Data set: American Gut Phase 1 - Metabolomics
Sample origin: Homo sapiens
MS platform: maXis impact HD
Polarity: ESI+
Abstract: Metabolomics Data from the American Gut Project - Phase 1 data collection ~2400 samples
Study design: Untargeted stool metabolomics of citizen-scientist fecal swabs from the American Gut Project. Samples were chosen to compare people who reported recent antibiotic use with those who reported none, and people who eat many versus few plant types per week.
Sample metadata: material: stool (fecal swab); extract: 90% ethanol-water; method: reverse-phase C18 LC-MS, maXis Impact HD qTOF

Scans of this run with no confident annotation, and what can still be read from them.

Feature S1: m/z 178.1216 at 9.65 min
95.0849	7 [C7H11+]
119.0521	7
133.1001	10 [C10H13+]
150.1033	9 [C10H14O+•]
162.0710	8
178.1221	100 [C11H16NO+ precursor]
Ion formula probably C11H16NO+. A better scan would help confirm this.

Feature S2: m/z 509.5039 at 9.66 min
133.0840	4
253.2623	12 [C16H33N2+]
254.2486	100 [C16H32NO+]
255.2496	22
271.2776	27
281.2963	9 [C18H37N2+]
282.2800	55 [C18H36NO+]
283.2816	28
299.3074	37
300.3157	6
310.3109	5 [C20H40NO+]
495.3872	4
507.3337	6
507.4720	4
509.5057	98 [C32H65N2O2+ precursor]
Ion formula probably C32H65N2O2+. A better scan would help confirm this.
Structure candidates for C32H64N2O2 [M+H]+, most likely first: N-[2-(tetradecanoylamino)ethyl]hexadecanamide, CCCCCCCCCCCCCCCC(=O)NCCNC(=O)CCCCCCCCCCCCC, p=0.11; N-[4-(tetradecanoylamino)butyl]tetradecanamide, CCCCCCCCCCCCCC(=O)NCCCCNC(=O)CCCCCCCCCCCCC, p=0.03; something else, p=0.86

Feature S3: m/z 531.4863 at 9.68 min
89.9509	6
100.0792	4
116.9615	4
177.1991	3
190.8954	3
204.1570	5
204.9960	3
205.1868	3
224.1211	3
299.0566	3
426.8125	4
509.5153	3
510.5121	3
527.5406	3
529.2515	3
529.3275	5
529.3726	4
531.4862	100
The ion is C32H64N2NaO2+. Another ion of the same compound would help confirm this.

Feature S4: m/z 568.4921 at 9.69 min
76.0370	25
81.0699	8 [C6H9+]
87.0408	8
115.0759	10 [C6H11O2+]
233.2219	10
281.2959	16
282.2800	58 [C18H36NO+]
283.2837	12
299.3108	14
300.2877	9 [C18H38NO2+]
310.3112	43 [C20H40NO+]
326.2683	100 [C19H36NO3+]
327.2706	13
327.3341	20
344.2791	36 [C19H38NO4+]
345.2879	11
565.5687	37
566.5780	13
Ion formula probably C34H66NO5+.

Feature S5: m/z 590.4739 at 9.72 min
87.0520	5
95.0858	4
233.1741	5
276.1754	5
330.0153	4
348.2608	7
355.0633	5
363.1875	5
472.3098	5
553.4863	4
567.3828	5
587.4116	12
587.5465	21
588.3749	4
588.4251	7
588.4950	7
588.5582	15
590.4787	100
Ion formula probably C34H65NNaO5+. Another ion of the same compound would help confirm this.

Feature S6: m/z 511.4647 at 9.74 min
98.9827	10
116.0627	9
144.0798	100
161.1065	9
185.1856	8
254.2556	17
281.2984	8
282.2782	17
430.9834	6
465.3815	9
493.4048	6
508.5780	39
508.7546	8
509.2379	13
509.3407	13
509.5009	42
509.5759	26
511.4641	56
The ion is C34H59N2O+. A better scan would help confirm this.

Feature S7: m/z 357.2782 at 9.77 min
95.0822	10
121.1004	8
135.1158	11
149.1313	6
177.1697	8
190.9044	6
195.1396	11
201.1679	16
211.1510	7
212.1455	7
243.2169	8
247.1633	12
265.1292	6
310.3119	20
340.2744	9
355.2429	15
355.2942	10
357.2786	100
Ion formula probably C24H37O2+. A better scan would help confirm this.

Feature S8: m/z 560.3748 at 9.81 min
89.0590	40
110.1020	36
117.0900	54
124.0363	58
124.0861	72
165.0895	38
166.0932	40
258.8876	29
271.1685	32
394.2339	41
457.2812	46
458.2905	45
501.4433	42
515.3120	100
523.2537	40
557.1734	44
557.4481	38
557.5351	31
Fragments with one fitting formula: 124.0861 C6H10N3+, 89.0590 C4H9O2+. Commonly read as 89.0590 (polyethylene glycol unit), though other structures fit. Formula: undetermined. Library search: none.

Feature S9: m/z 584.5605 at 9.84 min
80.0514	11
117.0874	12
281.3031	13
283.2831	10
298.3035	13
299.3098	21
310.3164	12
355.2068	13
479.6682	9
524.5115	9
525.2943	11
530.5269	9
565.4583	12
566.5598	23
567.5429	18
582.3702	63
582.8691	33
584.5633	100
The ion is C36H74NO4+. A better scan would help confirm this. Much of the strong signal is not assigned to this ion.

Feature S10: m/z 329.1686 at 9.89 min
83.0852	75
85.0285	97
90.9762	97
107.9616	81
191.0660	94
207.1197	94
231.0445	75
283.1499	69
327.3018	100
Ion formula probably C19H25N2OS+.

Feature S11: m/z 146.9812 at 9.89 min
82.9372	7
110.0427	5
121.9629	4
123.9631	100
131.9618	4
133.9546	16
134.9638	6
Likely inorganic or metal-containing ion.

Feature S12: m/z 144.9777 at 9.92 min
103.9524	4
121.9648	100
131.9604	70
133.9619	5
Likely inorganic or metal-containing ion.

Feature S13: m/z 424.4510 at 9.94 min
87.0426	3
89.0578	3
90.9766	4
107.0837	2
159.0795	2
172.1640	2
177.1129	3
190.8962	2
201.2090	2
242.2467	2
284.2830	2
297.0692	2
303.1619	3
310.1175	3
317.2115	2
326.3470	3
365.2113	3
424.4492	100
Ion formula probably C28H58NO+. A better scan would help confirm this.

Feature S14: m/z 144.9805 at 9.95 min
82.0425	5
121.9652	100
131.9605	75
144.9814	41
Likely inorganic or metal-containing ion.

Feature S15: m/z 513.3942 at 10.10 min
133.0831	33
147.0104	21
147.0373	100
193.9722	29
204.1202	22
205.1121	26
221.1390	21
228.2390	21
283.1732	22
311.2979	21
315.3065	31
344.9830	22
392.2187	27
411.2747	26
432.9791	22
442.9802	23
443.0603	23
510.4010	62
Ion formula probably C33H53O4+. A better scan would help confirm this. Much of the strong signal is not assigned to this ion.

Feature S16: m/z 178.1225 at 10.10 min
119.0484	24 [C8H7O+]
137.0680	6
178.1233	100 [C11H16NO+ precursor]
The ion is C11H16NO+. A better scan would help confirm this.

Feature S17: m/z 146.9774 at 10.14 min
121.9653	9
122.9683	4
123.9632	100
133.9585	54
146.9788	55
Likely inorganic or metal-containing ion.

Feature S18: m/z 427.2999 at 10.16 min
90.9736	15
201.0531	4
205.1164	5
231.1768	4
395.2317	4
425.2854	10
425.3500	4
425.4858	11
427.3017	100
Ion formula probably C31H39O+.

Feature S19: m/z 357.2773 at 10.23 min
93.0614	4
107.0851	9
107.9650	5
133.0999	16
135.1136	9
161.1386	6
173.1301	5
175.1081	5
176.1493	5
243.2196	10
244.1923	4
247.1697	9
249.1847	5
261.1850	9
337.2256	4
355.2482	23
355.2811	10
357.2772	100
The ion is C24H37O2+. A better scan would help confirm this.

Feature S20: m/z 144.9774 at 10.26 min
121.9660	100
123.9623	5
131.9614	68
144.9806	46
Likely inorganic or metal-containing ion.

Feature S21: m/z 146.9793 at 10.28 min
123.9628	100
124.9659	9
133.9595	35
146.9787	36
Likely inorganic or metal-containing ion.

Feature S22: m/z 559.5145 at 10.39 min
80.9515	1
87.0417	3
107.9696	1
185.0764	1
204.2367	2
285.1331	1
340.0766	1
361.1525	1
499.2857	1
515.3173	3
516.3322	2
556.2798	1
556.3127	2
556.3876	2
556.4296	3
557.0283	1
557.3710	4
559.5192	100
Ion formula probably C34H68N2NaO2+. Another ion of the same compound would help confirm this.

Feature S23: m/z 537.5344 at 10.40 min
281.2966	14
282.2788	100 [C18H36NO+]
283.2816	15
299.3078	18
300.3065	4
537.5348	49 [C34H69N2O2+ precursor]
Tentatively N-[2-(hexadecanoylamino)ethyl]hexadecanamide, CCCCCCCCCCCCCCCC(=O)NCCNC(=O)CCCCCCCCCCCCCCC or a related isomer (C34H68N2O2, [M+H]+). A better scan would help confirm this.
Structure candidates for C34H68N2O2 [M+H]+, most likely first: N-[2-(hexadecanoylamino)ethyl]hexadecanamide, CCCCCCCCCCCCCCCC(=O)NCCNC(=O)CCCCCCCCCCCCCCC, p=0.63; something else, p=0.37

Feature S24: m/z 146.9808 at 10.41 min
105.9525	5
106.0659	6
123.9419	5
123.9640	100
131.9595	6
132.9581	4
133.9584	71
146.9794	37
Likely inorganic or metal-containing ion.

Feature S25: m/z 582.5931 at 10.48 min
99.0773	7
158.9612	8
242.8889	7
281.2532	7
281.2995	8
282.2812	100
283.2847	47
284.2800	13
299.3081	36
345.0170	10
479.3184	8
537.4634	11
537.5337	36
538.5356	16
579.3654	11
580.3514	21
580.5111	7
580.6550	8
Ion formula probably C36H76N3O2+. A better scan would help confirm this.

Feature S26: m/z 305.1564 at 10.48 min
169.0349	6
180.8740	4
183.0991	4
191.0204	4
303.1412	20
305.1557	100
Candidate ion formulas, none certain: C12H26NaO7+ 0.16. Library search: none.

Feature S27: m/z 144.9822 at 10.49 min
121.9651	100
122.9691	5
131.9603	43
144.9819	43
Likely inorganic or metal-containing ion.
